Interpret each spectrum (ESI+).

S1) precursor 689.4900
326.244 [100] | 439.327 [39] | 213.160 [19] <C11H21N2O2+> | 327.247 [19] | 196.133 [16] <C11H18NO2+>
552.411 [11] | 440.330 [10] | 185.165 [9] <C10H21N2O+> | 142.086 [4] <C7H12NO2+> | 553.415 [3]
-> C37H65N6O6+; most likely C37H64N6O6 as [M+H]+. No structure assigned. tR 6.9 min.
Candidates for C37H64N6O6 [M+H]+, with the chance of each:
  CNC(C(=O)NC(C(=O)N(C)C(C(=O)N(C)C(C(=O)N(C)C(C(=O)NCCc1ccc(O)cc1)C(C)C)C(C)C)C(C)C)C(C)C)C(C)C 0.08
  CNC(C(=O)NC(C(=O)N(C)C(C(=O)N(C)C(C(=O)N(C)C(C(=O)NCC(O)c1ccccc1)C(C)C)C(C)C)C(C)C)C(C)C)C(C)C 0.07
  CNC(C(=O)NC(C(=O)N(C)C(C(=O)N(C)C(C(=O)N(C)C(C(=O)NCCc1ccccc1O)C(C)C)C(C)C)C(C)C)C(C)C)C(C)C (in silico) 0.05
  CNC(C(=O)NC(C(=O)N(C)C(C(=O)N(C)C(C(=O)N(C)C(C(=O)NCCc1cccc(O)c1)C(C)C)C(C)C)C(C)C)C(C)C)C(C)C (in silico) 0.03
  none of these 0.77

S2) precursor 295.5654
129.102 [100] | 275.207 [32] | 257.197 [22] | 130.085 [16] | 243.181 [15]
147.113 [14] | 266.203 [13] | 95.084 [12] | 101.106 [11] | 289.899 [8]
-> Formula: undetermined. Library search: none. tR 6.9 min.

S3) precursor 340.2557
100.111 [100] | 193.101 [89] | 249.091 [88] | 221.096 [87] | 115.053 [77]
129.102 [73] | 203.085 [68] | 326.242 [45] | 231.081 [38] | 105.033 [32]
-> By mass alone: 100.111 C6H14N+. Formula: undetermined. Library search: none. tR 6.9 min.

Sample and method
Sample origin: Photorhabdus or Xenorhabdus
Instrument: impact
Preparation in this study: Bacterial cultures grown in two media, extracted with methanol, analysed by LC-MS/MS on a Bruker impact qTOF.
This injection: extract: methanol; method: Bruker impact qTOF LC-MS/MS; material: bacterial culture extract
Dataset: PhotoXeno Thai screen
